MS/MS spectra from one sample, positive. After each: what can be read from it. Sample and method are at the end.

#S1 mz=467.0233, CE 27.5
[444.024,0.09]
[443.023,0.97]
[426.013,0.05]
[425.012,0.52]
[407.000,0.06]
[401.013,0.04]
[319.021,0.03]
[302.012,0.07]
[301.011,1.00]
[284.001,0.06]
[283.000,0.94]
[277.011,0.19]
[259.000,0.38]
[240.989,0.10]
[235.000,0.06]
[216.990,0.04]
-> Ranked ion formulas (unconfirmed): C12H18N2NaO12P2+, score 0.14. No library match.

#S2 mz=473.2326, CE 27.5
[473.231,0.43] = C30H33O5+ precursor
[455.222,0.33] = C30H31O4+
[403.191,0.14] = C26H27O4+
[402.183,0.19] = C26H26O4+•
[351.195,0.31] = C23H27O3+
[345.112,0.09] = C22H17O4+
[321.185,0.26] = C22H25O2+
[321.112,0.09]
[319.096,0.13]
[263.106,0.09]
[187.075,0.14] = C12H11O2+
[173.060,0.12] = C11H9O2+
[137.060,0.10] = C8H9O2+
[135.117,0.36] = C10H15+
[135.044,1.00] = C8H7O2+
[109.102,0.10] = C8H13+
[107.086,0.25] = C8H11+
[105.071,0.08] = C8H9+
[93.071,0.36] = C7H9+
[91.055,0.14] = C7H7+
[79.055,0.10] = C6H7+
[69.071,0.16] = C5H9+
-> Ion formula probably C30H33O5+.
Structure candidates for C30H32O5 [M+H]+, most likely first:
- O=C(O)c1ccc2cc(-c3ccc(OCC(O)CO)c(C45CC6CC(CC(C6)C4)C5)c3)ccc2c1, p=0.14
- O=C(O)c1ccc2ccccc2c1-c1ccc(OCC(O)CO)c(C23CC4CC(CC(C4)C2)C3)c1, p=0.06
- O=C(O)c1c(C23CC4CC(CC(C4)C2)C3)cc2ccccc2c1-c1ccc(OCC(O)CO)cc1, p=0.03
- none of these, p=0.77

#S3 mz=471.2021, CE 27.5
[453.192,0.38] = C26H29O7+
[435.180,0.26] = C26H27O6+
[395.148,0.10]
[382.142,0.86] = C22H22O6+•
[286.084,0.19] = C16H14O5+•
[273.112,0.11] = C16H17O4+
[269.081,0.10]
[256.073,0.65] = C15H12O4+•
[235.096,0.18] = C13H15O4+
[231.102,0.10] = C14H15O3+
[219.101,0.14] = C13H15O3+
[215.071,0.09] = C13H11O3+
[203.107,0.12] = C13H15O2+
[201.091,0.43] = C13H13O2+
[189.091,0.38] = C12H13O2+
[174.068,0.16] = C11H10O2+•
[151.076,0.62] = C9H11O2+
[145.065,0.11] = C10H9O+
[139.039,0.19] = C7H7O3+
[97.065,1.00] = C6H9O+
[79.055,0.10] = C6H7+
[68.998,0.08] = C3HO2+
-> Ion formula probably C26H31O8+.

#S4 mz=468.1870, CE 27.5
[259.097,0.87] = C15H15O4+
[241.086,0.86] = C15H13O3+
[217.051,0.04]
[163.039,1.00] = C9H7O3+
[145.029,0.17] = C9H5O2+
[135.044,0.16] = C8H7O2+
[134.036,0.05]
[117.034,0.08] = C8H5O+
[107.050,0.03]
[97.065,0.24] = C6H9O+
[95.050,0.06] = C6H7O+
[89.039,0.06] = C7H5+
[83.050,0.05] = C5H7O+
[79.055,0.10] = C6H7+
[69.071,0.16] = C5H9+
[67.055,0.07] = C5H7+
-> Ion C22H30NO10+, likely [M+NH4]+ of C22H26O10; structure open.

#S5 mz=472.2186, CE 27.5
[472.219,1.00] = C22H34NO10+ precursor
[169.123,0.09] = C10H17O2+
[139.112,0.07] = C9H15O+
[128.071,0.07]
[127.039,0.05] = C6H7O3+
[125.096,0.05] = C8H13O+
[124.040,0.08]
[123.117,0.07] = C9H15+
[109.102,0.04] = C8H13+
[107.086,0.06] = C8H11+
[97.029,0.08] = C5H5O2+
[95.086,0.03] = C7H11+
[87.045,0.03] = C4H7O2+
[85.029,0.17] = C4H5O2+
[81.071,0.19] = C6H9+
[81.034,0.04] = C5H5O+
[71.050,0.05] = C4H7O+
[70.066,0.04]
[69.071,0.05] = C5H9+
[69.034,0.12] = C4H5O+
[61.029,0.04] = C2H5O2+
[58.066,0.03]
-> Ion formula probably C22H34NO10+.

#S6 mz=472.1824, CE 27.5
[332.134,0.14] = C14H22NO8+
[310.166,0.04] = C16H24NO5+
[141.055,0.24] = C7H9O3+
[128.071,1.00] = C6H10NO2+
[124.040,0.03]
[100.076,0.05] = C5H10NO+
[85.029,0.04]
[82.066,0.17] = C5H8N+
[81.071,0.05] = C6H9+
[69.034,0.04]
-> Ion formula probably C21H30NO11+.

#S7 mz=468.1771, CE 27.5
[468.177,0.13] = C24H26N3O7+ precursor
[288.113,1.00] = C18H14N3O+
[276.113,0.10] = C17H14N3O+
[271.087,0.06] = C18H11N2O+
[261.103,0.17] = C17H13N2O+
[260.119,0.04] = C17H14N3+
[259.087,0.05] = C17H11N2O+
[245.108,0.04] = C17H13N2+
[233.108,0.09] = C16H13N2+
[169.076,0.04]
[130.065,0.14] = C9H8N+
[105.034,0.03]
-> Ion formula probably C24H26N3O7+.

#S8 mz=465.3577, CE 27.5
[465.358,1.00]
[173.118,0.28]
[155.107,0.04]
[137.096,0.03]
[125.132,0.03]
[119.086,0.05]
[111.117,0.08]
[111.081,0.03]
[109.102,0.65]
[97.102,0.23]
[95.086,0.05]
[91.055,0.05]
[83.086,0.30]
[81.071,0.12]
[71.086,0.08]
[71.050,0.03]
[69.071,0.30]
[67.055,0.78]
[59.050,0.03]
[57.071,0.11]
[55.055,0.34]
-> Small ions: 173.118 C9H17O3+, 155.107 C9H15O2+, 119.086 C9H11+, 111.117 C8H15+, 109.102 C8H13+, 97.102 C7H13+, 95.086 C7H11+, 91.055 C7H7+, 83.086 C6H11+. No confident formula. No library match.

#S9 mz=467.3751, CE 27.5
[467.374,1.00] = C28H51O5+ precursor
[313.272,0.11]
[239.237,0.07] = C16H31O+
[173.118,0.20] = C9H17O3+
[155.107,0.04] = C9H15O2+
[155.010,0.05]
[119.086,0.04] = C9H11+
[109.102,0.64] = C8H13+
[98.985,0.06]
[97.102,0.05] = C7H13+
[95.086,0.22] = C7H11+
[91.055,0.05] = C7H7+
[85.102,0.11] = C6H13+
[83.086,0.13] = C6H11+
[81.071,0.21] = C6H9+
[79.055,0.03]
[71.086,0.24] = C5H11+
[69.071,0.10] = C5H9+
[67.055,0.83] = C5H7+
[59.050,0.04] = C3H7O+
[57.071,0.33] = C4H9+
[55.055,0.10] = C4H7+
-> Ion formula probably C28H51O5+.

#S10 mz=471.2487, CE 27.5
[471.249,0.88] = C22H41NaO7P+ precursor
[359.256,0.17] = C21H36NaO3+
[337.274,0.38] = C21H37O3+
[134.982,1.00] = CH5NaO4P+
[133.102,0.04]
[121.102,0.04]
[119.086,0.04]
[109.102,0.09] = C8H13+
[107.086,0.06] = C8H11+
[105.071,0.05] = C8H9+
[97.102,0.04]
[95.086,0.21] = C7H11+
[93.071,0.09] = C7H9+
[91.055,0.06] = C7H7+
[83.086,0.08] = C6H11+
[81.071,0.33] = C6H9+
[79.055,0.10] = C6H7+
[69.071,0.20] = C5H9+
[67.055,0.30] = C5H7+
[57.034,0.06] = C3H5O+
[55.055,0.16] = C4H7+
-> Tentatively CCCCCC=CCC=CCCCCCCCC(=O)OCC(O)COP(=O)(O)OC or a related isomer (C22H41O7P, [M+Na]+). Likely class: Glycerophospholipids.
Structure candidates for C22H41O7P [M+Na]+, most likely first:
- CCCCCC=CCC=CCCCCCCCC(=O)OCC(O)COP(=O)(O)OC, p=0.57
- CCCCCC=CCC=CCCCCCCCC(=O)OC(CO)COP(=O)(O)OC (in silico), p=0.04
- none of these, p=0.39

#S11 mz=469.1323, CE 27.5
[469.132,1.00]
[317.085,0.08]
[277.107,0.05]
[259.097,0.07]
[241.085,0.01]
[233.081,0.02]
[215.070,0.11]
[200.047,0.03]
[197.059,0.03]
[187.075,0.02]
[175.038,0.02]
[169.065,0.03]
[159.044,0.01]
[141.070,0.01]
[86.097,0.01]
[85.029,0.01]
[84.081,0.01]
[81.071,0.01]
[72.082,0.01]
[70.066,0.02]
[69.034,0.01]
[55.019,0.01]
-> Small ions: 141.070 C11H9+, 86.097 C5H12N+, 85.029 C4H5O2+, 84.081 C5H10N+, 69.034 C4H5O+. No confident formula. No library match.

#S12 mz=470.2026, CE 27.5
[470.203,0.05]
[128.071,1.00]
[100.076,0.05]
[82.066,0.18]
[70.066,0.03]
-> Small ions: 128.071 C6H10NO2+, 82.066 C5H8N+. Ranked ion formulas (unconfirmed): C22H32NO10+, score 0.89. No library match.

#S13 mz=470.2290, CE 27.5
[470.231,0.07] = C25H32N3O6+ precursor
[350.187,0.12] = C21H24N3O2+
[308.177,0.28] = C19H22N3O+
[260.100,0.05]
[186.092,0.04]
[144.081,0.18] = C10H10N+
[134.060,1.00] = C8H8NO+
[116.050,0.06] = C8H6N+
[106.066,0.09] = C7H8N+
[91.055,0.06] = C7H7+
[79.055,0.04]
[70.066,0.03]
-> Ion formula probably C25H32N3O6+.

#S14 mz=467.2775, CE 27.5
[449.267,0.16] = C22H42O7P+
[393.240,0.04]
[338.278,0.04]
[313.274,1.00] = C19H37O3+
[239.237,0.06] = C16H31O+
[155.011,0.44] = C3H8O5P+
[137.000,0.03]
[109.102,0.11] = C8H13+
[98.985,0.40] = H4O4P+
[97.102,0.04] = C7H13+
[95.086,0.17] = C7H11+
[85.102,0.12] = C6H13+
[83.086,0.08] = C6H11+
[81.071,0.14] = C6H9+
[71.086,0.25] = C5H11+
[69.071,0.07] = C5H9+
[67.055,0.18] = C5H7+
[57.071,0.32] = C4H9+
[57.034,0.10] = C3H5O+
[55.055,0.05] = C4H7+
-> Ion formula probably C22H44O8P+. Likely class: Glycerophospholipids.

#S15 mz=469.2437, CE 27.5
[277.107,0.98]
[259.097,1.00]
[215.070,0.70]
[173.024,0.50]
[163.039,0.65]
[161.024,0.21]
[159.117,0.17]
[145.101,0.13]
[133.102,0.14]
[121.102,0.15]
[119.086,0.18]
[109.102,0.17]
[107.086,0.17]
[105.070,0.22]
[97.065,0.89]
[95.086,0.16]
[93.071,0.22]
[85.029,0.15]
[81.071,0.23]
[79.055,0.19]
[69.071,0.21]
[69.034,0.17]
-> Small ions: 159.117 C12H15+, 145.101 C11H13+, 133.102 C10H13+, 121.102 C9H13+, 119.086 C9H11+, 109.102 C8H13+, 107.086 C8H11+, 105.070 C8H9+, 97.065 C6H9O+, 95.086 C7H11+, 93.071 C7H9+, 85.029 C4H5O2+. Ranked ion formulas (unconfirmed): C25H33N4O5+, score 0.09. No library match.

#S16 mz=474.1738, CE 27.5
[474.174,0.19] = C20H24N7O7+ precursor
[345.131,1.00] = C15H17N6O4+
[327.120,0.05]
[302.125,0.12]
[284.114,0.07]
[259.119,0.10]
[257.104,0.05] = C13H13N4O2+
[242.093,0.05] = C13H12N3O2+
[194.068,0.05] = C7H8N5O2+
[151.062,0.09] = C6H7N4O+
[134.060,0.05] = C8H8NO+
[132.045,0.22] = C8H6NO+
[111.056,0.04]
-> Likely Folinic acid, Nc1nc(=O)c2c([nH]1)NCC(CNc1ccc(C(=O)NC(CCC(=O)O)C(=O)O)cc1)N2C=O (C20H23N7O7, [M+H]+).
Structure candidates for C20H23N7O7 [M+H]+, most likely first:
- Folinic acid, Nc1nc(=O)c2c([nH]1)NCC(CNc1ccc(C(=O)NC(CCC(=O)O)C(=O)O)cc1)N2C=O, p=0.71
- none of these, p=0.29

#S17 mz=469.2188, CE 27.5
[289.155,1.00] = C16H21N2O3+
[277.107,0.03]
[271.144,0.64] = C16H19N2O2+
[253.134,0.04] = C16H17N2O+
[243.150,0.54] = C15H19N2O+
[228.126,0.06]
[226.123,0.05] = C15H16NO+
[215.119,0.07] = C13H15N2O+
[214.110,0.06]
[187.122,0.05]
[166.087,0.03]
[164.071,0.38] = C9H10NO2+
[148.076,0.09] = C9H10NO+
[138.091,0.04] = C8H12NO+
[136.076,0.79] = C8H10NO+
[126.092,0.05] = C7H12NO+
[124.076,0.09] = C7H10NO+
[120.081,0.27] = C8H10N+
[119.073,0.04]
[108.081,0.13] = C7H10N+
[84.081,0.04]
[70.066,0.04]
-> Ion formula probably C22H33N2O9+.

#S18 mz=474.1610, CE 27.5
[288.107,0.08]
[270.098,0.15] = C12H16NO6+
[162.076,0.09] = C6H12NO4+
[144.066,0.59] = C6H10NO3+
[120.066,0.19] = C4H10NO3+
[116.071,0.48] = C5H10NO2+
[109.029,0.06] = C6H5O2+
[102.055,0.05] = C4H8NO2+
[98.061,0.09] = C5H8NO+
[97.029,0.04]
[84.045,0.03]
[74.061,1.00] = C3H8NO+
[56.050,0.07] = C3H6N+
-> Ion C20H28NO12+, likely [M+H]+ of C20H27NO12; structure open.

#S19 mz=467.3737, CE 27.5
[467.374,1.00] = C28H51O5+ precursor
[239.237,0.06] = C16H31O+
[173.118,0.19] = C9H17O3+
[155.107,0.05] = C9H15O2+
[137.097,0.03]
[123.117,0.03] = C9H15+
[119.086,0.03] = C9H11+
[109.102,0.64] = C8H13+
[97.102,0.04] = C7H13+
[95.086,0.20] = C7H11+
[93.070,0.02]
[91.055,0.05] = C7H7+
[85.102,0.11] = C6H13+
[85.065,0.03]
[83.086,0.11] = C6H11+
[81.071,0.23] = C6H9+
[71.086,0.18] = C5H11+
[69.071,0.06] = C5H9+
[67.055,0.80] = C5H7+
[59.050,0.02]
[57.071,0.27] = C4H9+
[55.055,0.08] = C4H7+
-> Ion formula probably C28H51O5+.

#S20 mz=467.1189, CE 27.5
[329.066,0.17] = C17H13O7+
[315.071,0.27] = C13H15O9+
[297.061,0.33] = C13H13O8+
[283.060,0.07] = C16H11O5+
[279.051,0.09] = C13H11O7+
[261.040,0.10] = C13H9O6+
[249.040,0.16] = C12H9O6+
[231.029,0.07] = C12H7O5+
[219.029,0.34] = C11H7O5+
[195.029,0.62] = C9H7O5+
[191.034,0.18] = C10H7O4+
[183.030,0.11] = C8H7O5+
[177.019,0.10] = C9H5O4+
[165.019,0.32] = C8H5O4+
[163.039,0.12] = C9H7O3+
[153.019,0.26] = C7H5O4+
[151.039,0.07] = C8H7O3+
[141.055,0.13] = C7H9O3+
[135.044,0.07] = C8H7O2+
[121.029,1.00] = C7H5O2+
[97.029,0.07] = C5H5O2+
[85.029,0.17] = C4H5O2+
-> Tentatively O=C1c2c(cc(O)c(C3OC(CO)C(O)C(O)C3O)c2O)OC(c2ccc(O)c(O)c2)C1O or a related isomer (C21H22O12, [M+H]+).

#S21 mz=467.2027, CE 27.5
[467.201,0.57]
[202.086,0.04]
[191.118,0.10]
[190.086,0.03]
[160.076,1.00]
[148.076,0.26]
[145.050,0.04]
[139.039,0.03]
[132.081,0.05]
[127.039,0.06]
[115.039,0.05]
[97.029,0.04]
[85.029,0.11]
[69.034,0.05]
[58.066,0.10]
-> Ranked ion formulas (unconfirmed): C22H31N2O9+, score 0.54. The first would be C22H30N2O9 as [M+H]+. Assuming C22H31N2O9+: assigned ions: 202.086 C12H12NO2+, 191.118 C11H15N2O+, 160.076 C10H10NO+, 148.076 C9H10NO+, 145.050 C6H9O4+, 132.081 C9H10N+, 127.039 C6H7O3+, 115.039 C5H7O3+, 85.029 C4H5O2+, 69.034 C4H5O+, 58.066 C3H8N+. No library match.

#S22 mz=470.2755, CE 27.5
[260.100,0.67]
[259.097,0.47]
[255.174,0.51] = C18H23O+
[216.074,0.26]
[199.112,0.93] = C14H15O+
[187.112,0.24] = C13H15O+
[163.040,0.29] = C9H7O3+
[151.076,0.54] = C9H11O2+
[145.065,0.36] = C10H9O+
[135.117,0.88] = C10H15+
[121.065,0.21] = C8H9O+
[111.117,0.50] = C8H15+
[107.086,0.55] = C8H11+
[105.070,0.20] = C8H9+
[97.065,0.51] = C6H9O+
[93.071,0.85] = C7H9+
[91.055,0.26] = C7H7+
[85.066,0.66] = C5H9O+
[81.071,0.27] = C6H9+
[70.066,0.45]
[69.071,1.00] = C5H9+
[55.055,0.27] = C4H7+
-> Ion formula probably C24H40NO8+.

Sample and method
Species named by the depositors: Zanthoxylum armatum
Mass spectrometer: Q Exactive
Data set: Reference metabolome of Zanthoxylum armatum, several tissues, redundant spectra removed
